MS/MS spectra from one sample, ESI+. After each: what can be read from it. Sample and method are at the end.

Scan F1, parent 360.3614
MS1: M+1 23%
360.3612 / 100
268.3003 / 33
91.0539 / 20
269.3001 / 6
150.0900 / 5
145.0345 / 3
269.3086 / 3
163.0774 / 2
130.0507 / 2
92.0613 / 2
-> Tentatively Cetalkonium, CCCCCCCCCCCCCCCC[N+](C)(C)Cc1ccccc1 or a related isomer (C25H46N, [M]+). Likely class: Benzene and substituted derivatives. Retention 11.5 min. Energy setting: 15.
Ranked candidates: Cetalkonium, CCCCCCCCCCCCCCCC[N+](C)(C)Cc1ccccc1 as [M]+ (0.62); benzyl-ethyl-methyl-pentadecylazanium, CCCCCCCCCCCCCCC[N+](C)(CC)Cc1ccccc1 as [M]+ (0.05); N-benzyloctadecan-1-amine, CCCCCCCCCCCCCCCCCCNCc1ccccc1 as [M+H]+ (0.04); not listed (0.29)
Fragment ions: 360.3612 = precursor; 268.3003 = C18H38N+ loss of C7H8; 91.0539 = C7H7+

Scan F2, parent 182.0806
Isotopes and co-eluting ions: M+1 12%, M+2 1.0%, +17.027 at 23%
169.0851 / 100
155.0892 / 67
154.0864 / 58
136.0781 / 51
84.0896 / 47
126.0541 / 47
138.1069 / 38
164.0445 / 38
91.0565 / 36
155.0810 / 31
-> Best ion formula, uncertain: C9H12NO3+. Some main peaks are unassigned, so the spectrum may be mixed. Retention 11.5 min. Energy setting: 15.

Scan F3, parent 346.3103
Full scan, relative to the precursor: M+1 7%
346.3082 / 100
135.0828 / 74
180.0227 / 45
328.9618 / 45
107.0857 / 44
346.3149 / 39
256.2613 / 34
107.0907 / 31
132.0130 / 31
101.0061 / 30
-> Fragments with one fitting formula: 107.0857 C8H11+. Retention 11.5 min. Energy setting: 15.

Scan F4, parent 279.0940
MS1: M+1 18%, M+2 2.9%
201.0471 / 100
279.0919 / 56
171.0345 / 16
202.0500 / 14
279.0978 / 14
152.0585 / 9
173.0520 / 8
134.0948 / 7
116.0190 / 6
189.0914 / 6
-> [M+H]+ of C18H15OP; best candidate, uncertain: Triphenylphosphine oxide, O=P(c1ccccc1)(c1ccccc1)c1ccccc1. Likely class: Benzene and substituted derivatives. Retention 11.6 min. Energy setting: 15.
Ranked candidates for C18H15OP [M+H]+: Triphenylphosphine oxide, O=P(c1ccccc1)(c1ccccc1)c1ccccc1 (0.62); not listed (0.38)
Fragment ions: 279.0919 = precursor; 201.0471 = C12H10OP+ loss of C6H6

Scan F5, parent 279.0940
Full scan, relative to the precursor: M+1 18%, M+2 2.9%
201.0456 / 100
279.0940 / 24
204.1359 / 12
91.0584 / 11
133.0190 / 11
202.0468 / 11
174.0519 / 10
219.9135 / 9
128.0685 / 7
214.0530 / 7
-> [M+H]+ of C18H15OP; best candidate, uncertain: Triphenylphosphine oxide, O=P(c1ccccc1)(c1ccccc1)c1ccccc1. Likely class: Benzene and substituted derivatives. Retention 11.6 min. Energy setting: 15.
Ranked candidates for C18H15OP [M+H]+: Triphenylphosphine oxide, O=P(c1ccccc1)(c1ccccc1)c1ccccc1 (0.62); not listed (0.38)
Fragment ions: 279.0940 = precursor; 201.0456 = C12H10OP+ loss of C6H6

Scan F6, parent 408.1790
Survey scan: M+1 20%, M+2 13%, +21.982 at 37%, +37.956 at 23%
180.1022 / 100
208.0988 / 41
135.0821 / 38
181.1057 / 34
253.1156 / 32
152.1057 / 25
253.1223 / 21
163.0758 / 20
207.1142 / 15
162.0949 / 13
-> Ranked ion formulas (unconfirmed): C16H30N3O7S+ (score 0.12, explains 96%). Retention 11.6 min. Energy setting: 15.

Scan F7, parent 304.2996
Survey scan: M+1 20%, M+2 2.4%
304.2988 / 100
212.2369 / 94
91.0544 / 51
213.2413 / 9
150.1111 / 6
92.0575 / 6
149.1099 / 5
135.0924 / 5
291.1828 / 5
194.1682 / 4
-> Tentatively Benzododecinium, CCCCCCCCCCCC[N+](C)(C)Cc1ccccc1 or a related isomer (C21H38N, [M]+). Likely class: Benzene and substituted derivatives. This scan alone may not settle the call. Retention 11.6 min. Energy setting: 15.
Ranked candidates for C21H38N [M]+: Benzododecinium, CCCCCCCCCCCC[N+](C)(C)Cc1ccccc1 (0.58); benzyl-butyl-methyl-nonylazanium, CCCCCCCCC[N+](C)(CCCC)Cc1ccccc1 (0.04); not listed (0.38)
Fragment ions: 304.2988 = precursor; 212.2369 = C14H30N+ loss of C7H8; 91.0544 = C7H7+

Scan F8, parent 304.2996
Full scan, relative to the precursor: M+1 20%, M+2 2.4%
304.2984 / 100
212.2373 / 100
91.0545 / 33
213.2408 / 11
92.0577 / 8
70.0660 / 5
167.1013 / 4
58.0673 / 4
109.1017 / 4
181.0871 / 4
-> Likely Benzododecinium, CCCCCCCCCCCC[N+](C)(C)Cc1ccccc1 or a close isomer (C21H38N, [M]+). Likely class: Benzene and substituted derivatives. This scan alone may not settle the call. Retention 11.6 min. Energy setting: 15.
Ranked candidates for C21H38N [M]+: Benzododecinium, CCCCCCCCCCCC[N+](C)(C)Cc1ccccc1 (0.88); not listed (0.12)
Fragment ions: 304.2984 = precursor; 212.2373 = C14H30N+ loss of C7H8; 91.0545 = C7H7+; 70.0660 = C4H8N+

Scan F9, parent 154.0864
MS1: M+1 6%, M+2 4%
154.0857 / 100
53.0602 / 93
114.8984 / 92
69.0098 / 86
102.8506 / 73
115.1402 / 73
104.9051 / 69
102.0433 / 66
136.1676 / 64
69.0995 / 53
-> Best ion formula, uncertain: C8H12NO2+. This scan alone may not settle the call. Some main peaks are unassigned, so the spectrum may be mixed. Retention 11.6 min. Energy setting: 15.

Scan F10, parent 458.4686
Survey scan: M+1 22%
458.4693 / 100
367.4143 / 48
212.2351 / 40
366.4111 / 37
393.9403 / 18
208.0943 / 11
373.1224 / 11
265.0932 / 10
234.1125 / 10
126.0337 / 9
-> Tentatively benzyl-didodecyl-methylazanium, CCCCCCCCCCCC[N+](C)(CCCCCCCCCCCC)Cc1ccccc1 or a related isomer (C32H60N, [M]+). Retention 11.6 min. Energy setting: 15.

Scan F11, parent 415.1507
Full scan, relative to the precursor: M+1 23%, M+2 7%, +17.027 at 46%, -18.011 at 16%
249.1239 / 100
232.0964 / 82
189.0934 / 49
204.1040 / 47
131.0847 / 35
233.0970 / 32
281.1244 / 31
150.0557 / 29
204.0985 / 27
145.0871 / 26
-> Unassigned. Retention 11.7 min. Energy setting: 15.

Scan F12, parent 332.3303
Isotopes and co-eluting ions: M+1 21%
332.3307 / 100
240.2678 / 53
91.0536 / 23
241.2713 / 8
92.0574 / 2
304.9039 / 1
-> Benzyl-dimethyl-tetradecylammonium, CCCCCCCCCCCCCC[N+](C)(C)Cc1ccccc1 or a close isomer (C23H42N, [M]+). Likely class: Benzene and substituted derivatives. This scan alone may not settle the call. Retention 11.7 min. Energy setting: 15.
Ranked candidates for C23H42N [M]+: Benzyl-dimethyl-tetradecylammonium, CCCCCCCCCCCCCC[N+](C)(C)Cc1ccccc1 (0.90); not listed (0.10)
Fragment ions: 332.3307 = precursor; 240.2678 = C16H34N+ loss of C7H8; 91.0536 = C7H7+

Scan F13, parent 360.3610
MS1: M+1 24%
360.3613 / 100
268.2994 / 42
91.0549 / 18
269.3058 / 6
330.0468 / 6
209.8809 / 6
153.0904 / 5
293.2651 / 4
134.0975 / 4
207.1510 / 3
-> Tentatively Cetalkonium, CCCCCCCCCCCCCCCC[N+](C)(C)Cc1ccccc1 or a related isomer (C25H46N, [M]+). Likely class: Benzene and substituted derivatives. Retention 11.7 min. Energy setting: 15.
Ranked candidates for C25H46N [M]+: Cetalkonium, CCCCCCCCCCCCCCCC[N+](C)(C)Cc1ccccc1 (0.62); not listed (0.38)
Fragment ions: 360.3613 = precursor; 268.2994 = C18H38N+ loss of C7H8; 134.0975 = C9H12N+; 91.0549 = C7H7+

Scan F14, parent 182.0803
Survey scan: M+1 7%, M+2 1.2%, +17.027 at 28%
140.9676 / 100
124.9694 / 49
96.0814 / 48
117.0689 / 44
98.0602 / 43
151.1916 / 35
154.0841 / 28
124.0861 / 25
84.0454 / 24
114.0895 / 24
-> Best ion formula, uncertain: C9H12NO3+. This scan alone may not settle the call. Retention 11.7 min. Energy setting: 15.

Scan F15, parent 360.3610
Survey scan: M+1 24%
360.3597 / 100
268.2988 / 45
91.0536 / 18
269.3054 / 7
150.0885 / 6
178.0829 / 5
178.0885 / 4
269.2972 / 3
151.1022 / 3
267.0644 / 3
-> Tentatively Cetalkonium, CCCCCCCCCCCCCCCC[N+](C)(C)Cc1ccccc1 or a related isomer (C25H46N, [M]+). Likely class: Benzene and substituted derivatives. Retention 11.7 min. Energy setting: 15.
Ranked candidates for C25H46N [M]+: Cetalkonium, CCCCCCCCCCCCCCCC[N+](C)(C)Cc1ccccc1 (0.62); not listed (0.38)
Fragment ions: 360.3597 = precursor; 268.2988 = C18H38N+ loss of C7H8; 91.0536 = C7H7+

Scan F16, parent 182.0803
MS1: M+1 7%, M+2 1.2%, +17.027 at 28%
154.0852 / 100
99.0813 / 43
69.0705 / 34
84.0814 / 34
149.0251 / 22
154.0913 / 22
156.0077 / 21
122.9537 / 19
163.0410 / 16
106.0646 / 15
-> Best ion formula, uncertain: C9H12NO3+. This scan alone may not settle the call. Retention 11.7 min. Energy setting: 15.
Fragment ions: 154.0852 = C8H12NO2+ loss of CO; 106.0646 = C7H8N+ loss of C2H4O3; 99.0813 = C6H11O+ loss of C3HNO2; 84.0814 = C5H10N+ loss of C4H2O3; 69.0705 = C5H9+ loss of C4H3NO3

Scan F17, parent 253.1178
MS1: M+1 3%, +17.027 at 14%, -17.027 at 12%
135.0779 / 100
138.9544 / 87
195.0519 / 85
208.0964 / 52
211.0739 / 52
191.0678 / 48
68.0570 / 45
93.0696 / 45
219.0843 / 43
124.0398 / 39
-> Precursor loses CH3NO to 208.0964. Retention 11.7 min. Energy setting: 15.

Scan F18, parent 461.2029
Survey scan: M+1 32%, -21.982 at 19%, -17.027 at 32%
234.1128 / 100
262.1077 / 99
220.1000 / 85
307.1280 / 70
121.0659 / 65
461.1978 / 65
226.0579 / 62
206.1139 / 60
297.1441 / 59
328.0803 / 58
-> Ranked ion formulas (unconfirmed): C22H29N4O7+ (score 0.08, explains 77%). Retention 11.7 min. Energy setting: 15.

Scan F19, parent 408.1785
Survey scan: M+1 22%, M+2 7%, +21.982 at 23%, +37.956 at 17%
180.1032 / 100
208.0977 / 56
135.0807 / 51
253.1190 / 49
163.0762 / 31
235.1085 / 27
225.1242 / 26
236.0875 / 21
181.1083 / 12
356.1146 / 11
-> Ranked ion formulas (unconfirmed): C17H31NO8P+ (score 0.09, explains 96%). Retention 11.8 min. Energy setting: 15.

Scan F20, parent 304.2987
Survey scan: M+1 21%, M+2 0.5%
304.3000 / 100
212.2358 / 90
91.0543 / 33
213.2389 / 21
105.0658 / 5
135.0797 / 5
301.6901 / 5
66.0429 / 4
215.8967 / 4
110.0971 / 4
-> Tentatively Benzododecinium, CCCCCCCCCCCC[N+](C)(C)Cc1ccccc1 or a related isomer (C21H38N, [M]+). Likely class: Benzene and substituted derivatives. Retention 11.8 min. Energy setting: 15.
Ranked candidates for C21H38N [M]+: Benzododecinium, CCCCCCCCCCCC[N+](C)(C)Cc1ccccc1 (0.62); benzyl-butyl-methyl-nonylazanium, CCCCCCCCC[N+](C)(CCCC)Cc1ccccc1 (0.04); not listed (0.34)
Fragment ions: 304.3000 = precursor; 212.2358 = C14H30N+ loss of C7H8; 110.0971 = C7H12N+ loss of C14H26; 91.0543 = C7H7+

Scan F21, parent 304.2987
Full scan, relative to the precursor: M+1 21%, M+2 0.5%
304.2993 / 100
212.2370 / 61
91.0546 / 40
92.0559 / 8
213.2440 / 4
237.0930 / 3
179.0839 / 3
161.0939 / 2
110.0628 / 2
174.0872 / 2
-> Tentatively Benzododecinium, CCCCCCCCCCCC[N+](C)(C)Cc1ccccc1 or a related isomer (C21H38N, [M]+). Likely class: Benzene and substituted derivatives. This scan alone may not settle the call. Retention 11.8 min. Energy setting: 15.
Ranked candidates for C21H38N [M]+: Benzododecinium, CCCCCCCCCCCC[N+](C)(C)Cc1ccccc1 (0.58); benzyl-butyl-methyl-nonylazanium, CCCCCCCCC[N+](C)(CCCC)Cc1ccccc1 (0.04); not listed (0.38)
Fragment ions: 304.2993 = precursor; 212.2370 = C14H30N+ loss of C7H8; 91.0546 = C7H7+

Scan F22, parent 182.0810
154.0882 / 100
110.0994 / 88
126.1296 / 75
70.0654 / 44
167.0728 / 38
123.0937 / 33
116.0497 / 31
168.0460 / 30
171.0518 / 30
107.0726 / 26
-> Best ion formula, uncertain: C9H12NO3+. This scan alone may not settle the call. Some main peaks are unassigned, so the spectrum may be mixed. The spectrum may be mixed. Retention 11.9 min. Energy setting: 15.

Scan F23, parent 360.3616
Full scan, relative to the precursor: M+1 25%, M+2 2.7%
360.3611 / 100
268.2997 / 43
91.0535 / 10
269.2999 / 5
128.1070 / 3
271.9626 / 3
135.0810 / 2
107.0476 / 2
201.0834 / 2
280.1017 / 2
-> Tentatively Cetalkonium, CCCCCCCCCCCCCCCC[N+](C)(C)Cc1ccccc1 or a related isomer (C25H46N, [M]+). Likely class: Benzene and substituted derivatives. Retention 11.9 min. Energy setting: 15.
Ranked candidates for C25H46N [M]+: Cetalkonium, CCCCCCCCCCCCCCCC[N+](C)(C)Cc1ccccc1 (0.62); benzyl-decyl-heptyl-methylazanium, CCCCCCCCCC[N+](C)(CCCCCCC)Cc1ccccc1 (0.03); not listed (0.35)
Fragment ions: 360.3611 = precursor; 268.2997 = C18H38N+ loss of C7H8; 91.0535 = C7H7+

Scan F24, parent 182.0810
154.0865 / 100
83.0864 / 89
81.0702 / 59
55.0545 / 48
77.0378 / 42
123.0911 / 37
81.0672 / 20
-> Best ion formula, uncertain: C9H12NO3+. The spectrum may be mixed. Retention 11.9 min. Energy setting: 15.
Fragment ions: 154.0865 = C8H12NO2+ loss of CO; 83.0864 = C6H11+ loss of C3HNO3; 81.0702 = C6H9+ loss of C3H3NO3; 77.0378 = C6H5+ loss of C3H7NO3; 55.0545 = C4H7+ loss of C5H5NO3

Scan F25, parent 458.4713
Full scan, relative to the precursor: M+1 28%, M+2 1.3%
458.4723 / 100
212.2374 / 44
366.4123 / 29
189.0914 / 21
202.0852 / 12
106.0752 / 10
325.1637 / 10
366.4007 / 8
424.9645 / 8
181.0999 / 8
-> Best ion formula, uncertain: C32H60N+. This scan alone may not settle the call. Retention 11.9 min. Energy setting: 15.

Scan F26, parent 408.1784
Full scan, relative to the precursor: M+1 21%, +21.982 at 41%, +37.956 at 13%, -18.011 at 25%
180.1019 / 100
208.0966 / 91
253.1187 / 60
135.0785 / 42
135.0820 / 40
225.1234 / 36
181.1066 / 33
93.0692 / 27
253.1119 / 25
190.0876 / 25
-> Unassigned. Retention 11.9 min. Energy setting: 15.

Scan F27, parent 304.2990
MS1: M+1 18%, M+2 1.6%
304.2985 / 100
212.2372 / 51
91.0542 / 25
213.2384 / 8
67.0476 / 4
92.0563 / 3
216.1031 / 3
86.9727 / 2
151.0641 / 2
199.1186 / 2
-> Likely Benzododecinium, CCCCCCCCCCCC[N+](C)(C)Cc1ccccc1 or a close isomer (C21H38N, [M]+). Likely class: Benzene and substituted derivatives. This scan alone may not settle the call. Retention 11.9 min. Energy setting: 15.
Ranked candidates for C21H38N [M]+: Benzododecinium, CCCCCCCCCCCC[N+](C)(C)Cc1ccccc1 (0.88); not listed (0.12)
Fragment ions: 304.2985 = precursor; 212.2372 = C14H30N+ loss of C7H8; 91.0542 = C7H7+

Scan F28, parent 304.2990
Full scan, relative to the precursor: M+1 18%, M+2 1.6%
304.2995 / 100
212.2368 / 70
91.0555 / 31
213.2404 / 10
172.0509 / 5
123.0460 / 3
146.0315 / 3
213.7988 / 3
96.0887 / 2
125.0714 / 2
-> Tentatively Benzododecinium, CCCCCCCCCCCC[N+](C)(C)Cc1ccccc1 or a related isomer (C21H38N, [M]+). Likely class: Benzene and substituted derivatives. This scan alone may not settle the call. Retention 11.9 min. Energy setting: 15.
Ranked candidates for C21H38N [M]+: Benzododecinium, CCCCCCCCCCCC[N+](C)(C)Cc1ccccc1 (0.58); not listed (0.42)
Fragment ions: 304.2995 = precursor; 212.2368 = C14H30N+ loss of C7H8; 91.0555 = C7H7+

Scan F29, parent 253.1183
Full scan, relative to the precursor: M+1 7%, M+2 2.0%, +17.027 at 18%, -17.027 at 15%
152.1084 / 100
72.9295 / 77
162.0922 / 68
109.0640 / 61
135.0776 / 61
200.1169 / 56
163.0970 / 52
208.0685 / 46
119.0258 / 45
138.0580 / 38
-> No annotation. Retention 12.0 min. Energy setting: 15.

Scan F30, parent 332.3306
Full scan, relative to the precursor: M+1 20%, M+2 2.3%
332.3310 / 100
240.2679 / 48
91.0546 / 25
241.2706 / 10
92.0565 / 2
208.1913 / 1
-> Benzyl-dimethyl-tetradecylammonium, CCCCCCCCCCCCCC[N+](C)(C)Cc1ccccc1 or a close isomer (C23H42N, [M]+). Likely class: Benzene and substituted derivatives. This scan alone may not settle the call. Retention 12.0 min. Energy setting: 15.
Ranked candidates for C23H42N [M]+: Benzyl-dimethyl-tetradecylammonium, CCCCCCCCCCCCCC[N+](C)(C)Cc1ccccc1 (0.90); not listed (0.10)
Fragment ions: 332.3310 = precursor; 240.2679 = C16H34N+ loss of C7H8; 91.0546 = C7H7+

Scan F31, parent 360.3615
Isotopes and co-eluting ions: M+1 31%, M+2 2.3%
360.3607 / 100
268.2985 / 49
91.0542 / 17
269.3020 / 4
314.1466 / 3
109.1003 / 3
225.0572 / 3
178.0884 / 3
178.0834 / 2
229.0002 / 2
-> Tentatively Cetalkonium, CCCCCCCCCCCCCCCC[N+](C)(C)Cc1ccccc1 or a related isomer (C25H46N, [M]+). Likely class: Benzene and substituted derivatives. Retention 12.0 min. Energy setting: 15.
Ranked candidates: Cetalkonium, CCCCCCCCCCCCCCCC[N+](C)(C)Cc1ccccc1 as [M]+ (0.62); benzyl-ethyl-methyl-pentadecylazanium, CCCCCCCCCCCCCCC[N+](C)(CC)Cc1ccccc1 as [M]+ (0.05); N-benzyloctadecan-1-amine, CCCCCCCCCCCCCCCCCCNCc1ccccc1 as [M+H]+ (0.03); not listed (0.30)
Fragment ions: 360.3607 = precursor; 268.2985 = C18H38N+ loss of C7H8; 109.1003 = C8H13+; 91.0542 = C7H7+

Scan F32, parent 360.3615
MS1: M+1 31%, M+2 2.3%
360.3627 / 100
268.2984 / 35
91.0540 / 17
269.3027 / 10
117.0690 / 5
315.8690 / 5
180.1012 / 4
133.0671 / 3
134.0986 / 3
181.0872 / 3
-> Tentatively Cetalkonium, CCCCCCCCCCCCCCCC[N+](C)(C)Cc1ccccc1 or a related isomer (C25H46N, [M]+). Retention 12.0 min. Energy setting: 15.
Ranked candidates: Cetalkonium, CCCCCCCCCCCCCCCC[N+](C)(C)Cc1ccccc1 as [M]+ (0.62); N-benzyloctadecan-1-amine, CCCCCCCCCCCCCCCCCCNCc1ccccc1 as [M+H]+ (0.04); not listed (0.34)
Fragment ions: 360.3627 = precursor; 268.2984 = C18H38N+ loss of C7H8; 117.0690 = C9H9+; 91.0540 = C7H7+

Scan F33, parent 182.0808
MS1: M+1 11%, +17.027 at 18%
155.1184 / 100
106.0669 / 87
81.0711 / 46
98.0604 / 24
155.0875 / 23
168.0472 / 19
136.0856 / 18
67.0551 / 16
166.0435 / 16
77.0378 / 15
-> Best ion formula, uncertain: C9H12NO3+. Some main peaks are unassigned, so the spectrum may be mixed. Retention 12.0 min. Energy setting: 15.

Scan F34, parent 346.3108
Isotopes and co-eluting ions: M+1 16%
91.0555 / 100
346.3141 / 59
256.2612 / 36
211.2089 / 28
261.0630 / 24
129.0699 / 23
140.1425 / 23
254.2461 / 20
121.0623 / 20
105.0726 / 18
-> Ranked ion formulas (unconfirmed): C23H40NO+ (score 0.40, explains 41%). Fragments with one fitting formula: 140.1425 C9H18N+. Retention 12.1 min. Energy setting: 15.

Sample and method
Mass spectrometer: Waters SYNAPT G2-S
